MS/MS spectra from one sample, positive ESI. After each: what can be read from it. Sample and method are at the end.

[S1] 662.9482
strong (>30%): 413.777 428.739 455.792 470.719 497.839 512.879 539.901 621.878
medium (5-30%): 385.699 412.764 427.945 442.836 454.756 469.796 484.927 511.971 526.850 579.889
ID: Reads as inorganic or metal-containing ion. Estimated probability 0.65. Observed at 2603 s.

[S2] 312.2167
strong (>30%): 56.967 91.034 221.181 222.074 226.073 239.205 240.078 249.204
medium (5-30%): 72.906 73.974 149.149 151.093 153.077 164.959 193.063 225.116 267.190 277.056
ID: Best ion formula, uncertain: C17H30NO4+. Much of the strong signal is not assigned to this ion. Observed at 2603 s.

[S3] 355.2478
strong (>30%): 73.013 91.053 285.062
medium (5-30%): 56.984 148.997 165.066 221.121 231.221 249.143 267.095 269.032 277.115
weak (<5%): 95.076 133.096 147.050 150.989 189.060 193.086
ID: Reads as siloxane background ion. This scan alone may not settle the call. Estimated probability 0.93. Observed at 2605 s.

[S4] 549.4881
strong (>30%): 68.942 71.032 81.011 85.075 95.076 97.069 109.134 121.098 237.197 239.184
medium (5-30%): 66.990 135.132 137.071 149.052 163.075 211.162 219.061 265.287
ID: Best ion formula, uncertain: C35H65O4+. Observed at 2603 s.

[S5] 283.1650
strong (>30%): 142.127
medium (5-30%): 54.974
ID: Best ion formula, uncertain: C14H23N2O4+. This scan alone may not settle the call. Much of the strong signal is not assigned to this ion. Observed at 2605 s.

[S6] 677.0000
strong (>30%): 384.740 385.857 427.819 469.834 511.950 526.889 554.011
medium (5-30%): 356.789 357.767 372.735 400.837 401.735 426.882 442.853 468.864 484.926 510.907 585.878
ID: Reads as inorganic or metal-containing ion. Estimated probability 0.65. Observed at 2605 s.

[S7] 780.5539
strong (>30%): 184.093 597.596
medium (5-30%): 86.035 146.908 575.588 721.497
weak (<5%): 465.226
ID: Best ion formula, uncertain: C44H79NO8P+. Observed at 2601 s.

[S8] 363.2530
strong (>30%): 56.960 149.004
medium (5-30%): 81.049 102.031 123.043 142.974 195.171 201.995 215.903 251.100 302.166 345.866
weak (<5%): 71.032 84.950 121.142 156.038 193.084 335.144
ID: Best ion formula, uncertain: C22H35O4+. Much of the strong signal is not assigned to this ion. Observed at 2602 s.

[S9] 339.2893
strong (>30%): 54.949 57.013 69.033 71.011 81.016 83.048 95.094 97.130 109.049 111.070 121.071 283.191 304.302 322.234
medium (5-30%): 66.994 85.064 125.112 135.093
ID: Best ion formula, uncertain: C21H39O3+. Much of the strong signal is not assigned to this ion. Observed at 2602 s.

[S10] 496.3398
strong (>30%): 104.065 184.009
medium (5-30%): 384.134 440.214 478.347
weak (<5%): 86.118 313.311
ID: Best ion formula, uncertain: C24H51NO7P+. This scan alone may not settle the call. Observed at 2605 s.

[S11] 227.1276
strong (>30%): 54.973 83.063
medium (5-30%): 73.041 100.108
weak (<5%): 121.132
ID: The ion is C12H19O4+. This scan alone may not settle the call. Much of the strong signal is not assigned to this ion. Observed at 2602 s.

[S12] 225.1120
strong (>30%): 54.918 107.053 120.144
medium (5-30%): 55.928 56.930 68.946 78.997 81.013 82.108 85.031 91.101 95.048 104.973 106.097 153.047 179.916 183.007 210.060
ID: The ion is C12H17O4+. This scan alone may not settle the call. Much of the strong signal is not assigned to this ion. Observed at 2603 s.

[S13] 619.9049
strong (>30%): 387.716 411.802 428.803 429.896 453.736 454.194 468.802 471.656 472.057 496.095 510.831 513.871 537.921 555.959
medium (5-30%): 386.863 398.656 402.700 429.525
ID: Reads as inorganic or metal-containing ion. Estimated probability 0.65. Observed at 2602 s.

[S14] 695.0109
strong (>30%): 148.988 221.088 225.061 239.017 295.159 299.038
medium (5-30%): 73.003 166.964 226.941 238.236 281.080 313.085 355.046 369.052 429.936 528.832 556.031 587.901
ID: Reads as inorganic or metal-containing ion. This scan alone may not settle the call. Estimated probability 0.78. Observed at 2602 s.

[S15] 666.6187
strong (>30%): 369.388 370.380 371.388 [C24H51O2+]
medium (5-30%): 83.048 [C5H7O+] 95.049 [C6H7O+] 135.113 147.117 [C11H15+] 149.072 161.056 163.118 175.142 189.140 201.178 205.105 243.194 287.149 570.563 650.668
ID: Ion C45H80NO2+, likely [M+NH4]+ of C45H76O2; structure open. Likely class: Steroids and steroid derivatives. Estimated probability 0.74. Observed at 2605 s.
Structure candidates for C45H76O2 [M+NH4]+, most likely first: CCCCCCCCCC=CCCCCCC(=O)OC1CCC2(C)C(=CCC3C2CCC2(C)C(C(C)C=CC(C)C(C)C)CCC32)C1: 0.13; CCC=CCC=CCCCCCCCCCC(=O)OC1CCC2(C)C(=CCC3C2CCC2(C)C(C(C)CCC(C)C(C)C)CCC32)C1: 0.11; CCCCCC=CCC=CCC=CCCCCC(=O)OC1CCC2(C)C(CCC3C2CCC2(C)C(C(C)CCCC(C)C)CCC32)C1: 0.07; something else: 0.69

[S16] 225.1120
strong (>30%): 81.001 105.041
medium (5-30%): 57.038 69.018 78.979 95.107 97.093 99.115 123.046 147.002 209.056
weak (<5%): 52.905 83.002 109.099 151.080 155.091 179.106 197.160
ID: The ion is C12H17O4+. This scan alone may not settle the call. Observed at 2601 s.

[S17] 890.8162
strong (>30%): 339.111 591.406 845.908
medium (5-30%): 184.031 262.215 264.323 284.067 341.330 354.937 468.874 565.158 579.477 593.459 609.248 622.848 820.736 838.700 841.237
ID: Best ion formula, uncertain: C56H108NO6+. Observed at 2603 s.

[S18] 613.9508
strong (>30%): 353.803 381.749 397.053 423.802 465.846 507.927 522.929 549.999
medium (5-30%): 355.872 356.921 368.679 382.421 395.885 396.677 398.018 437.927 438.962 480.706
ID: Reads as inorganic or metal-containing ion. Estimated probability 0.65. Observed at 2602 s.

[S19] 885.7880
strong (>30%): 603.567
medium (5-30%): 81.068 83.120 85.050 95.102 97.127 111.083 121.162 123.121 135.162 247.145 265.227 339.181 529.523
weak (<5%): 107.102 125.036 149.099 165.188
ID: Best ion formula, uncertain: C52H105N2O8+. This scan alone may not settle the call. Observed at 2603 s.

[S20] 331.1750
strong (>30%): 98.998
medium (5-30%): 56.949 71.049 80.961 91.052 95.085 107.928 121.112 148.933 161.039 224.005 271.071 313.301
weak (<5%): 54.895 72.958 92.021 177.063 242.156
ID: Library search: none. Formula: undetermined. Observed at 2603 s.

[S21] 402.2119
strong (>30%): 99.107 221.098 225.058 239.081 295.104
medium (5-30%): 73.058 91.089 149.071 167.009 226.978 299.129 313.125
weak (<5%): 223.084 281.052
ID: Reads as siloxane background ion. This scan alone may not settle the call. Estimated probability 0.93. Observed at 2604 s.

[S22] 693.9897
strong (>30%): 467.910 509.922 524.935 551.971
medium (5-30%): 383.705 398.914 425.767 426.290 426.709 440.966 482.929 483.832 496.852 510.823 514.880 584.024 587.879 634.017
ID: Reads as inorganic or metal-containing ion. Estimated probability 0.65. Observed at 2605 s.

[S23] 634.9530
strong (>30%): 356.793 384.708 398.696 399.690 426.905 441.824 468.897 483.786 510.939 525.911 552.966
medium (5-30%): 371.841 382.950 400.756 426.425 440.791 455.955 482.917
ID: Reads as inorganic or metal-containing ion. Estimated probability 0.65. Observed at 2605 s.

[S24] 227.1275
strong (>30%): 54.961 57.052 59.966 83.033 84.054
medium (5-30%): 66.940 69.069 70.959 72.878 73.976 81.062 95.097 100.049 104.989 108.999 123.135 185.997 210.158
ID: The ion is C12H19O4+. This scan alone may not settle the call. Much of the strong signal is not assigned to this ion. Observed at 2604 s.

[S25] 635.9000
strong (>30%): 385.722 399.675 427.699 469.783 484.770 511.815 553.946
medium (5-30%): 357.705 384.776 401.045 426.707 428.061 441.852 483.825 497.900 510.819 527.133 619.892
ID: Reads as inorganic or metal-containing ion. Estimated probability 0.65. Observed at 2601 s.

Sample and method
Sample origin: Homo sapiens
Acquired on: Orbitrap Eclipse
Study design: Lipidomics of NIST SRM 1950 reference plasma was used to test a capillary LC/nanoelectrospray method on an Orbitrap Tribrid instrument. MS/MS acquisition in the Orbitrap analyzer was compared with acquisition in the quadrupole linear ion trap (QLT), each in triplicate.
This injection: method: MS/MS in quadrupole linear ion trap; material: plasma (NIST SRM 1950 reference material)
Title: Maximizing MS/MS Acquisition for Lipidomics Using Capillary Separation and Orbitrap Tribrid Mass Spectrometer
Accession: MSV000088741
